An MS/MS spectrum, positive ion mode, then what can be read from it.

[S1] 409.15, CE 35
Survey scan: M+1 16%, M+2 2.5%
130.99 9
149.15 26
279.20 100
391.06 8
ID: Best ion formula, uncertain: C20H25O9+. The call may need more than this one scan. Observed at 9.0 min.

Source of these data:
Listed for the study as a whole: Physcomitrium patens, blank sample
Acquired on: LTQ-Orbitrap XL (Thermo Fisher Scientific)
Run details: treatment: 15N treatment; tissue: gametophore; organism: Physcomitrium patens; strain: Gransden
Study: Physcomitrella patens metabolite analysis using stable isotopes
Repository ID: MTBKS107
